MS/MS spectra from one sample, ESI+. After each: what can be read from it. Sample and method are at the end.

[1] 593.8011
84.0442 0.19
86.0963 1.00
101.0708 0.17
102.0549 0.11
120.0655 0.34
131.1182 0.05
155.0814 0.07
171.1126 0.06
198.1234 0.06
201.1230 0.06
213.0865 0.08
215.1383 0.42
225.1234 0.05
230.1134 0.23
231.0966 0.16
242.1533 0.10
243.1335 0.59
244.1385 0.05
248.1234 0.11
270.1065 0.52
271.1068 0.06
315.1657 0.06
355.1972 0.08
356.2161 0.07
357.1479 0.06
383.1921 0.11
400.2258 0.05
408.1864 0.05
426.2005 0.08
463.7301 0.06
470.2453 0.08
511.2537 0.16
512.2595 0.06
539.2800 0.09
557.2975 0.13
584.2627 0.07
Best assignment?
Low-mass fragments fit 171.1126 C8H15N2O2+, 155.0814 C7H11N2O2+, 120.0655 C4H10NO3+, 102.0549 C4H8NO2+, 101.0708 C4H9N2O+, 86.0963 C5H12N+, 84.0442 C4H6NO+. Commonly read as 86.0963 (leucine or isoleucine immonium), 84.0442 (glutamate or glutamine fragment), though other structures fit. No formula scored well. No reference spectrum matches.

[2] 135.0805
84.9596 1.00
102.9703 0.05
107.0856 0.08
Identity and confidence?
Ion formula probably C9H11O+. This spectrum alone may not be enough to confirm it. Much of the strong signal is not assigned to this ion.

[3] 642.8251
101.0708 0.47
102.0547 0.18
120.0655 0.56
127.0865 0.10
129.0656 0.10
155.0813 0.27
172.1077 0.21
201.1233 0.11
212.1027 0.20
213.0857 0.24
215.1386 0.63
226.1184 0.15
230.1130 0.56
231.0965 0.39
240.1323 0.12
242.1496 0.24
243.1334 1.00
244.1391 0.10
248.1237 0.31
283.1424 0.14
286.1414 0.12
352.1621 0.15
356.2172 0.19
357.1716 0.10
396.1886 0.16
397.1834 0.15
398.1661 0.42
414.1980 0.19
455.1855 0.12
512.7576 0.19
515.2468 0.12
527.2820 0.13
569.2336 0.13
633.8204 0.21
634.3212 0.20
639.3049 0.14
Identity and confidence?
Low-mass fragments fit 172.1077 C7H14N3O2+, 155.0813 C7H11N2O2+, 129.0656 C5H9N2O2+, 127.0865 C6H11N2O+, 120.0655 C4H10NO3+, 102.0547 C4H8NO2+, 101.0708 C4H9N2O+. No formula scored well. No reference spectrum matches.

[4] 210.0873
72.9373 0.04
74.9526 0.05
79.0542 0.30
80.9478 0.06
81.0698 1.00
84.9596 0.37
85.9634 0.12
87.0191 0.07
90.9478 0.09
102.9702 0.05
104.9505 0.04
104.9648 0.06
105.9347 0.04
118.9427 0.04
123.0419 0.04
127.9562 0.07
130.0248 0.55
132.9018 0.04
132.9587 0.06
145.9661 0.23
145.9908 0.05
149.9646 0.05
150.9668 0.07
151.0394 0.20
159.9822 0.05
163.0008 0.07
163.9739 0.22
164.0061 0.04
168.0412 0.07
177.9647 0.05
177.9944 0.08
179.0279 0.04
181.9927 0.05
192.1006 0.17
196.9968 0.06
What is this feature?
Low-mass fragments fit 81.0698 C6H9+, 79.0542 C6H7+. No formula scored well. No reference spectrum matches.

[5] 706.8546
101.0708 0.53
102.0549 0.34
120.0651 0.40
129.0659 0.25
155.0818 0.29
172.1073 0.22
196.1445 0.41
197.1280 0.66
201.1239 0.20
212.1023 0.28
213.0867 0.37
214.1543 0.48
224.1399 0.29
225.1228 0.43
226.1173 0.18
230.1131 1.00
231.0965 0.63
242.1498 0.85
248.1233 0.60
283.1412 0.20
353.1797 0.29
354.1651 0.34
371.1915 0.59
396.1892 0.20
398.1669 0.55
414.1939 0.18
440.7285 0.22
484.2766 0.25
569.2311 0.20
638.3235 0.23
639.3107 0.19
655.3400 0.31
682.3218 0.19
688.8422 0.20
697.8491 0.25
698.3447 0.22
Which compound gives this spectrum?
Mass differences fit H2O to 688.8422. Low-mass fragments fit 155.0818 C7H11N2O2+, 129.0659 C5H9N2O2+, 120.0651 C4H10NO3+, 102.0549 C4H8NO2+, 101.0708 C4H9N2O+. No formula scored well. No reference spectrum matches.

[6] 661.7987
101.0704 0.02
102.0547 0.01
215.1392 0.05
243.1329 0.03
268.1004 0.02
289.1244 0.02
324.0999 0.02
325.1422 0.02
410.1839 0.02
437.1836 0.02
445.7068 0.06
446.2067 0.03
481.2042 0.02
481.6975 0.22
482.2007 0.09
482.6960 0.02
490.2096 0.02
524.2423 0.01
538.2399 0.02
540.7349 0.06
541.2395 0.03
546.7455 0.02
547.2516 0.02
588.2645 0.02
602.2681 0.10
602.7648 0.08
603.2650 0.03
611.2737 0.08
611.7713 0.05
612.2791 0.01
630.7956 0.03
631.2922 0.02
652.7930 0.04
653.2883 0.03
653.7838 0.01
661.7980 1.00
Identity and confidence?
Low-mass fragments fit 102.0547 C4H8NO2+, 101.0704 C4H9N2O+. No formula scored well. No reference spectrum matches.

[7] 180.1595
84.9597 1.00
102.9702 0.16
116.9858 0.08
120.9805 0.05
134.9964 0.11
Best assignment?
Ion formula probably C8H22NO3+. Much of the strong signal is not assigned to this ion.

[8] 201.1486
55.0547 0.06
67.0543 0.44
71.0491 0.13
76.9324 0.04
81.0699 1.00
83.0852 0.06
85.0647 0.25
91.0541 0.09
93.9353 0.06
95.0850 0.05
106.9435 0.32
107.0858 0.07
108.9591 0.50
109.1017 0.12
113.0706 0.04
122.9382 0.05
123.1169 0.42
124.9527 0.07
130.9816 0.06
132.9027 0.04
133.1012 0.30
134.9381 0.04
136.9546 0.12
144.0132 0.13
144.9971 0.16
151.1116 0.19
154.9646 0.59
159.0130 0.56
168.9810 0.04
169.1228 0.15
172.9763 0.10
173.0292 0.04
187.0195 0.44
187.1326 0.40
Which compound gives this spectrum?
Ion formula probably C11H21O3+. Estimated probability 0.63.
Peak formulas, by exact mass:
- 55.0547 C4H7+
- 67.0543 C5H7+
- 71.0491 C4H7O+
- 81.0699 C6H9+
- 83.0852 C6H11+
- 85.0647 C5H9O+
- 91.0541 C7H7+
- 95.0850 C7H11+
- 107.0858 C8H11+ (C3H10O3 lost)
- 109.1017 C8H13+ (C3H8O3 lost)
- 123.1169 C9H15+ (C2H6O3 lost)
- 133.1012 C10H13+ (CH8O3 lost)
- 151.1116 C10H15O+ (CH6O2 lost)
- 169.1228 C10H17O2+ (CH4O lost)
- 187.1326 C10H19O3+ (CH2 lost)

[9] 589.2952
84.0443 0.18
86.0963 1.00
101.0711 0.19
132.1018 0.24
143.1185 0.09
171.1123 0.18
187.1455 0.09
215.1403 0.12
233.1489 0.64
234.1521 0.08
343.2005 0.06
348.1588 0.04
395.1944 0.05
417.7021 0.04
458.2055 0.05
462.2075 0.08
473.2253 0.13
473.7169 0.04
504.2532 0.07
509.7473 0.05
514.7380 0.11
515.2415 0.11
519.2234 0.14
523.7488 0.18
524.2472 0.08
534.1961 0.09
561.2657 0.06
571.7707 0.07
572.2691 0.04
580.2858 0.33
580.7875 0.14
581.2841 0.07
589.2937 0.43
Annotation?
Low-mass fragments fit 171.1123 C8H15N2O2+, 132.1018 C6H14NO2+, 101.0711 C4H9N2O+, 86.0963 C5H12N+, 84.0443 C4H6NO+. Commonly read as 86.0963 (leucine or isoleucine immonium), 84.0443 (glutamate or glutamine fragment), though other structures fit. No formula scored well. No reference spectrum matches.

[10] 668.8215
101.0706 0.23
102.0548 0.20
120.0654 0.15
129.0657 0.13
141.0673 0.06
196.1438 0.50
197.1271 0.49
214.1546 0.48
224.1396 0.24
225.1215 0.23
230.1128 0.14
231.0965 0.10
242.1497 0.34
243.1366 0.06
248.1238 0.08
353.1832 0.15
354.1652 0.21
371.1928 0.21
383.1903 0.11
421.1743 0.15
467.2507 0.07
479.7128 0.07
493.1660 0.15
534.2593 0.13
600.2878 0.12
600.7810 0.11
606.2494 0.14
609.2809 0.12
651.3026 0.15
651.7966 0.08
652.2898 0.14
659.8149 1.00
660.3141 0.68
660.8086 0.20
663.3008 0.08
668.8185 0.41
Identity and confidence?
Low-mass fragments fit 129.0657 C5H9N2O2+, 120.0654 C4H10NO3+, 102.0548 C4H8NO2+, 101.0706 C4H9N2O+. No formula scored well. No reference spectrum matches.

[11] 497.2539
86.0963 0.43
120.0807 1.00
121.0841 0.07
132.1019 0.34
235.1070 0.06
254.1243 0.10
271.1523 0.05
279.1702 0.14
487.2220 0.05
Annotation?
Low-mass fragments fit 132.1019 C6H14NO2+, 120.0807 C8H10N+, 86.0963 C5H12N+. Commonly read as 120.0807 (phenylalanine immonium), 86.0963 (leucine or isoleucine immonium), though other structures fit. No formula scored well. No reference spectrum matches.

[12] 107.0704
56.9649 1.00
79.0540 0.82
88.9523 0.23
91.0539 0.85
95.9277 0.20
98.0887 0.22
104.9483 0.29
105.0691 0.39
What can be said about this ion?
Ion formula probably C4H11O3+. This spectrum alone may not be enough to confirm it. Much of the strong signal is not assigned to this ion.

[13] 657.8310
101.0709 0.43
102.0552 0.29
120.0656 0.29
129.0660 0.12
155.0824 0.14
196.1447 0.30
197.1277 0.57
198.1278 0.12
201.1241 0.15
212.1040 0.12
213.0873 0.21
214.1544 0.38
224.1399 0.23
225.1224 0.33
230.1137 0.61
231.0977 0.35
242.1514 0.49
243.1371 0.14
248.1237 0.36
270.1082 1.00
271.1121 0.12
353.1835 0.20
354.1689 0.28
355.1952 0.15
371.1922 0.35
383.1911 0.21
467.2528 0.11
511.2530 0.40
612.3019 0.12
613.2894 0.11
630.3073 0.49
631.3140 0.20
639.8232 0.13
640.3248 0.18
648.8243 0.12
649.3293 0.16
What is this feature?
Low-mass fragments fit 129.0660 C5H9N2O2+, 120.0656 C4H10NO3+, 102.0552 C4H8NO2+, 101.0709 C4H9N2O+. No formula scored well. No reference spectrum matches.

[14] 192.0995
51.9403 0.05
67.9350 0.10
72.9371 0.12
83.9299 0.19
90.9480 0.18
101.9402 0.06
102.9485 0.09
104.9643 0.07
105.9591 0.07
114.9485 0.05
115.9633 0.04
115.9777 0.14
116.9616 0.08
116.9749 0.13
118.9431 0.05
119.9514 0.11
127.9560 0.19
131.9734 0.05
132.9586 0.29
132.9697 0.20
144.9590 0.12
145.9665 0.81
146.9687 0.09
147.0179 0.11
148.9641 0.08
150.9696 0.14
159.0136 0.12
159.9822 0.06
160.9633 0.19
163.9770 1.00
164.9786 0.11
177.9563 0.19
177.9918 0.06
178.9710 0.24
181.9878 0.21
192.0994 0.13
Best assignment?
Reads as inorganic or metal-containing ion. Estimated probability 0.80.

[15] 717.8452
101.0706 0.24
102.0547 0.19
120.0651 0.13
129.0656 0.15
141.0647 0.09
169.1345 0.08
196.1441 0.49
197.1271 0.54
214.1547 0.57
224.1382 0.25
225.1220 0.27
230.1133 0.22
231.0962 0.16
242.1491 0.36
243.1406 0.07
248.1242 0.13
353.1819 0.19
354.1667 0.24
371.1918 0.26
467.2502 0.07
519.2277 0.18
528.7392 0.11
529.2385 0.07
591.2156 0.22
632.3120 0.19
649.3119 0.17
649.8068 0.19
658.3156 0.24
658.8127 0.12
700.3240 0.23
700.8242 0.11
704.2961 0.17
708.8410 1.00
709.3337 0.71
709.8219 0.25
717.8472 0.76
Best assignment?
Low-mass fragments fit 129.0656 C5H9N2O2+, 120.0651 C4H10NO3+, 102.0547 C4H8NO2+, 101.0706 C4H9N2O+. No formula scored well. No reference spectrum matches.

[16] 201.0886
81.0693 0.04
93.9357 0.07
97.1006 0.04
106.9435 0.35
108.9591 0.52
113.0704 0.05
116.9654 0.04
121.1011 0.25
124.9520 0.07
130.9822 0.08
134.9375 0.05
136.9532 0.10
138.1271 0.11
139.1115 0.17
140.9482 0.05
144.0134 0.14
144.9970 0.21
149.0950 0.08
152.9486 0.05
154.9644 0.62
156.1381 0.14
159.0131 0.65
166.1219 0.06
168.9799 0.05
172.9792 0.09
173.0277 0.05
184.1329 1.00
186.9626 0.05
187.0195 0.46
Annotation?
Low-mass fragments fit 121.1011 C9H13+. No formula scored well. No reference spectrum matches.
